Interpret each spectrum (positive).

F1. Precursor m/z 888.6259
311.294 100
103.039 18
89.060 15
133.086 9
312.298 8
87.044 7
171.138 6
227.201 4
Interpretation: Tentatively CCCCCCCCCCCCCCCCCC(=O)OCCOCCOCCOCCOCCOCCOCCOCCOCCOCCOCCOCCOCC(=O)O or a related isomer (C44H86O16, [M+NH4]+). Confidence 0.68. Observed at 8.6 min.
Peak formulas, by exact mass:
  311.294 C20H39O2+
  227.201 C14H27O2+
  171.138 C10H19O2+
  103.039 C4H7O3+
  89.060 C4H9O2+
  87.044 C4H7O2+
Possible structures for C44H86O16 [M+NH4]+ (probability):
  CCCCCCCCCCCCCCCCCC(=O)OCCOCCOCCOCCOCCOCCOCCOCCOCCOCCOCCOCCOCC(=O)O: 68%
  not listed: 32%

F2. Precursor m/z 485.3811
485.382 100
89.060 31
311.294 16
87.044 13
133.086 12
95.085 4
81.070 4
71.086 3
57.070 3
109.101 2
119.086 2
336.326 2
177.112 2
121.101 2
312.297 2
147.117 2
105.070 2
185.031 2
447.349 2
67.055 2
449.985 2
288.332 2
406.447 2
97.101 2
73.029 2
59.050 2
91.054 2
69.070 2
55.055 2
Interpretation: By mass alone: 147.117 C11H15+, 121.101 C9H13+, 119.086 C9H11+, 109.101 C8H13+, 105.070 C8H9+, 97.101 C7H13+, 95.085 C7H11+, 91.054 C7H7+, 89.060 C4H9O2+, 87.044 C4H7O2+, 81.070 C6H9+, 73.029 C3H5O2+, 71.086 C5H11+, 69.070 C5H9+, 67.055 C5H7+, 59.050 C3H7O+, 57.070 C4H9+. Formula candidates: C28H53O6+ (83% of fragment height). Observed at 8.7 min.

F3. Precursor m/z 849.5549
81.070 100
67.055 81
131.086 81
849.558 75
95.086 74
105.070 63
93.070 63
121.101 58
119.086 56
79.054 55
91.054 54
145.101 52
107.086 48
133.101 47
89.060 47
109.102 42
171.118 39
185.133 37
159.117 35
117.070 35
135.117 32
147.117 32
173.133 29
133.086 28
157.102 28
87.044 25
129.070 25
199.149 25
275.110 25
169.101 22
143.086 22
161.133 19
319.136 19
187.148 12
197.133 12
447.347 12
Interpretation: Tentatively CCCCCCCCCCCCCCCCCC(=O)OCCOCCOCCOCCOCCOCCOCCOCCOCCOCCOCCOCC(=O)O or a related isomer (C42H82O15, [M+Na]+). Class: Carboxylic acids and derivatives. Another ion of the same compound would help confirm this. Confidence 0.62. Observed at 8.7 min.
Peak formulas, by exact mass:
  849.558 C42H82NaO15+ (precursor)
  447.347 C28H47O4+
  319.136 C12H24NaO8+
  275.110 C10H20NaO7+
  199.149 C15H19+
  197.133 C15H17+
  187.148 C14H19+
  185.133 C14H17+
  173.133 C13H17+
  171.118 C13H15+
  169.101 C13H13+
  161.133 C12H17+
  159.117 C12H15+
  157.102 C12H13+
  147.117 C11H15+
  145.101 C11H13+
  143.086 C11H11+
  135.117 C10H15+
  129.070 C10H9+
  121.101 C9H13+
  119.086 C9H11+
  117.070 C9H9+
  109.102 C8H13+
  107.086 C8H11+
  105.070 C8H9+
  95.086 C7H11+
  93.070 C7H9+
  91.054 C7H7+
  89.060 C4H9O2+
  87.044 C4H7O2+
  81.070 C6H9+
  79.054 C6H7+
  67.055 C5H7+

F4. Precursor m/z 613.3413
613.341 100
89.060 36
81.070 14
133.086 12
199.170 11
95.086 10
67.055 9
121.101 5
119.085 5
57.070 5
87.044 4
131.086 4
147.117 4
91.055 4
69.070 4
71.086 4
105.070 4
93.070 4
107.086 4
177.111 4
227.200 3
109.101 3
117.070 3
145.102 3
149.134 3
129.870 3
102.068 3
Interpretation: [M+Na]+ of C26H54O14, probably HO-PEG13-OH, OCCOCCOCCOCCOCCOCCOCCOCCOCCOCCOCCOCCOCCO. Class: Organooxygen compounds. Another ion of the same compound would help confirm this. Confidence 0.84. Observed at 8.7 min.
Peak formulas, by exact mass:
  613.341 C26H54NaO14+ (precursor)
  227.200 C14H27O2+
  199.170 C12H23O2+
  147.117 C11H15+
  145.102 C11H13+
  121.101 C9H13+
  119.085 C9H11+
  117.070 C9H9+
  109.101 C8H13+
  107.086 C8H11+
  105.070 C8H9+
  95.086 C7H11+
  93.070 C7H9+
  91.055 C7H7+
  89.060 C4H9O2+
  87.044 C4H7O2+
  81.070 C6H9+
  71.086 C5H11+
  69.070 C5H9+
  67.055 C5H7+
  57.070 C4H9+

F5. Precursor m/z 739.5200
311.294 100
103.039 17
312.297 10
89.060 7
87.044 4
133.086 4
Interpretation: Likely CCCCCCCCCCCCCCCCCC(=O)OCCOCCOCCOCCOCCOCCOCCOCCOCCOCC(=O)O or a close isomer (C38H74O13, [M+H]+). Class: Carboxylic acids and derivatives. Confidence 0.74. Observed at 8.7 min.
Peak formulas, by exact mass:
  311.294 C20H39O2+
  103.039 C4H7O3+
  89.060 C4H9O2+
Possible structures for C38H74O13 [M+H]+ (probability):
  CCCCCCCCCCCCCCCCCC(=O)OCCOCCOCCOCCOCCOCCOCCOCCOCCOCC(=O)O: 74%
  not listed: 26%

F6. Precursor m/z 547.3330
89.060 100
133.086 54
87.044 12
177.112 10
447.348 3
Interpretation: Likely dodecaethylene glycol, OCCOCCOCCOCCOCCOCCOCCOCCOCCOCCOCCOCCO or a close isomer (C24H50O13, [M+H]+). Class: Organooxygen compounds. Confidence 0.82. Observed at 8.7 min.
Peak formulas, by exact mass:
  89.060 C4H9O2+
  87.044 C4H7O2+
Possible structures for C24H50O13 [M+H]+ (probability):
  dodecaethylene glycol, OCCOCCOCCOCCOCCOCCOCCOCCOCCOCCOCCOCCO: 42%
  not listed: 58%

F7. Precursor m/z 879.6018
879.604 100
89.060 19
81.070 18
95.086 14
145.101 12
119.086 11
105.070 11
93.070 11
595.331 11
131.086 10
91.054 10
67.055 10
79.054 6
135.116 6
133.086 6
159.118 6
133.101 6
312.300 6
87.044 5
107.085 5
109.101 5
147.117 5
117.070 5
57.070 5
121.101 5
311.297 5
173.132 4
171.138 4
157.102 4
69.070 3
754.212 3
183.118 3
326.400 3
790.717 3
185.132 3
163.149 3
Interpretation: Ion C44H88NaO15+, likely [M+Na]+ of C44H88O15; structure open. Another ion of the same compound would help confirm this. Confidence 0.82. Observed at 8.6 min.
Peak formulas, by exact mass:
  879.604 C44H88NaO15+ (precursor)
  595.331 C26H52NaO13+
  185.132 C14H17+
  183.118 C14H15+
  173.132 C13H17+
  171.138 C10H19O2+
  163.149 C12H19+
  159.118 C12H15+
  157.102 C12H13+
  147.117 C11H15+
  145.101 C11H13+
  135.116 C10H15+
  121.101 C9H13+
  119.086 C9H11+
  117.070 C9H9+
  109.101 C8H13+
  107.085 C8H11+
  105.070 C8H9+
  95.086 C7H11+
  93.070 C7H9+
  91.054 C7H7+
  89.060 C4H9O2+
  87.044 C4H7O2+
  81.070 C6H9+
  79.054 C6H7+
  69.070 C5H9+
  67.055 C5H7+
  57.070 C4H9+

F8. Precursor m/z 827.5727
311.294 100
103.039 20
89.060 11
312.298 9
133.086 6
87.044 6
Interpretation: Tentatively CCCCCCCCCCCCCCCCCC(=O)OCCOCCOCCOCCOCCOCCOCCOCCOCCOCCOCCOCC(=O)O or a related isomer (C42H82O15, [M+H]+). Class: Carboxylic acids and derivatives. Confidence 0.64. Observed at 8.7 min.
Peak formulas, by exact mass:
  311.294 C20H39O2+
  103.039 C4H7O3+
  89.060 C4H9O2+
  87.044 C4H7O2+
Possible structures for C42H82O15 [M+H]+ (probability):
  CCCCCCCCCCCCCCCCCC(=O)OCCOCCOCCOCCOCCOCCOCCOCCOCCOCCOCCOCC(=O)O: 64%
  not listed: 36%

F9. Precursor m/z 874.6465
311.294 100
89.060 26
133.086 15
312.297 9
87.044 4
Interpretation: Ion C44H92NO15+, likely [M+NH4]+ of C44H88O15; structure open. Confidence 0.89. Observed at 8.7 min.
Peak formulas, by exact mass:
  311.294 C20H39O2+
  89.060 C4H9O2+
Possible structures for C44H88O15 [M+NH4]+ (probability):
  CCCCCCCCCCCCCCCCCC(=O)OCCOCCOCCOCCOCCOCCOCCOCCOCCOCCOCCOCCOCCO (in silico): 22%
  not listed: 78%

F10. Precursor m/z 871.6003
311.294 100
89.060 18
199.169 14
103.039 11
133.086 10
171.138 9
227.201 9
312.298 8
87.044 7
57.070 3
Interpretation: Tentatively CCCCCCCCCCCCCCCCCC(=O)OCCOCCOCCOCCOCCOCCOCCOCCOCCOCCOCCOCCOCC(=O)O or a related isomer (C44H86O16, [M+H]+). Confidence 0.52. Observed at 8.7 min.
Peak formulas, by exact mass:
  311.294 C20H39O2+
  227.201 C14H27O2+
  199.169 C12H23O2+
  171.138 C10H19O2+
  103.039 C4H7O3+
  89.060 C4H9O2+
  87.044 C4H7O2+
Possible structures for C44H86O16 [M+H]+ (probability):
  CCCCCCCCCCCCCCCCCC(=O)OCCOCCOCCOCCOCCOCCOCCOCCOCCOCCOCCOCCOCC(=O)O: 52%
  not listed: 48%

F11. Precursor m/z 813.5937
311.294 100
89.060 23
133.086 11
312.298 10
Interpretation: Tentatively CCCCCCCCCCCCCCCCCC(=O)OCCOCCOCCOCCOCCOCCOCCOCCOCCOCCOCCOCCO or a related isomer (C42H84O14, [M+H]+). Class: Fatty Acyls. Confidence 0.68. Observed at 8.7 min.
Peak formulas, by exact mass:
  311.294 C20H39O2+
  89.060 C4H9O2+
Possible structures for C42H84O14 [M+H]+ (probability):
  CCCCCCCCCCCCCCCCCC(=O)OCCOCCOCCOCCOCCOCCOCCOCCOCCOCCOCCOCCO: 68%
  not listed: 32%

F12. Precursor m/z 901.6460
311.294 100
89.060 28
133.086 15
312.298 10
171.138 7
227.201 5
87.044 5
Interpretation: Ion formula probably C46H93O16+. Confidence 0.62. Observed at 8.7 min.
Peak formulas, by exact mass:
  311.294 C20H39O2+
  227.201 C14H27O2+
  171.138 C10H19O2+
  89.060 C4H9O2+
  87.044 C4H7O2+
Possible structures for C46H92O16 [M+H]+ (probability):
  CCCCCCCCCCCCCCCCCC(=O)OCCOCCOCCOCCOCCOCCOCCOCCOCCOCCOCCOCCOCCOCCO: 49%
  not listed: 51%

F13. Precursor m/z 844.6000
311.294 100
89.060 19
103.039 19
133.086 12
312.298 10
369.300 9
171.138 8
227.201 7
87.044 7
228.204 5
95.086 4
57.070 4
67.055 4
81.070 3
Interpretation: Tentatively CCCCCCCCCCCCCCCCCC(=O)OCCOCCOCCOCCOCCOCCOCCOCCOCCOCCOCCOCC(=O)O or a related isomer (C42H82O15, [M+NH4]+). Class: Carboxylic acids and derivatives. Confidence 0.67. Observed at 8.7 min.
Peak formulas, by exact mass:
  369.300 C22H41O4+
  311.294 C20H39O2+
  227.201 C14H27O2+
  171.138 C10H19O2+
  103.039 C4H7O3+
  89.060 C4H9O2+
  87.044 C4H7O2+
Possible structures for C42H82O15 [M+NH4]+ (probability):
  CCCCCCCCCCCCCCCCCC(=O)OCCOCCOCCOCCOCCOCCOCCOCCOCCOCCOCCOCC(=O)O: 67%
  not listed: 33%

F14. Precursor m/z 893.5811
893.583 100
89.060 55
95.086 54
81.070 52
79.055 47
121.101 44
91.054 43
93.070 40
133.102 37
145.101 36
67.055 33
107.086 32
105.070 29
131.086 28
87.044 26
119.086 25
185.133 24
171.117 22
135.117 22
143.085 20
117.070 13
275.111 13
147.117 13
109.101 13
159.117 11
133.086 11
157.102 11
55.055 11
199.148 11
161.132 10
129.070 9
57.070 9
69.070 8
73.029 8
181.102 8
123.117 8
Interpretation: Tentatively CCCCCCCCCCCCCCCCCC(=O)OCCOCCOCCOCCOCCOCCOCCOCCOCCOCCOCCOCCOCC(=O)O or a related isomer (C44H86O16, [M+Na]+). Class: Carboxylic acids and derivatives. Another ion of the same compound would help confirm this. Confidence 0.61. Observed at 8.6 min.
Peak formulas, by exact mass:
  893.583 C44H86NaO16+ (precursor)
  275.111 C10H20NaO7+
  199.148 C15H19+
  185.133 C14H17+
  181.102 C14H13+
  171.117 C13H15+
  161.132 C12H17+
  159.117 C12H15+
  157.102 C12H13+
  147.117 C11H15+
  145.101 C11H13+
  143.085 C11H11+
  135.117 C10H15+
  129.070 C10H9+
  123.117 C9H15+
  121.101 C9H13+
  119.086 C9H11+
  117.070 C9H9+
  109.101 C8H13+
  107.086 C8H11+
  105.070 C8H9+
  95.086 C7H11+
  93.070 C7H9+
  91.054 C7H7+
  89.060 C4H9O2+
  87.044 C4H7O2+
  81.070 C6H9+
  79.055 C6H7+
  73.029 C3H5O2+
  69.070 C5H9+
  67.055 C5H7+
  57.070 C4H9+
  55.055 C4H7+

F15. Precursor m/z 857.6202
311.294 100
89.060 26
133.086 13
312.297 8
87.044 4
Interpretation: Ion formula probably C44H89O15+. Confidence 0.73. Observed at 8.7 min.
Peak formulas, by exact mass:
  311.294 C20H39O2+
  89.060 C4H9O2+

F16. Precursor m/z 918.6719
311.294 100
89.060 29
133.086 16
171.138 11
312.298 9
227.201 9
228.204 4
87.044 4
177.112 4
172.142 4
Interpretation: Tentatively CCCCCCCCCCCCCCCCCC(=O)OCCOCCOCCOCCOCCOCCOCCOCCOCCOCCOCCOCCOCCOCCO or a related isomer (C46H92O16, [M+NH4]+). Confidence 0.70. Observed at 8.7 min.
Peak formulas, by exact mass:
  311.294 C20H39O2+
  227.201 C14H27O2+
  171.138 C10H19O2+
  89.060 C4H9O2+
  87.044 C4H7O2+
Possible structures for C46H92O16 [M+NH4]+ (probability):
  CCCCCCCCCCCCCCCCCC(=O)OCCOCCOCCOCCOCCOCCOCCOCCOCCOCCOCCOCCOCCOCCO: 70%
  not listed: 30%

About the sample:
Organism: Homo sapiens
Acquired on: Q Exactive
Sample metadata: method: C18 RP-UHPLC Q Exactive positive; material: feces; extract: 90% methanol; swab type: S1
Dataset: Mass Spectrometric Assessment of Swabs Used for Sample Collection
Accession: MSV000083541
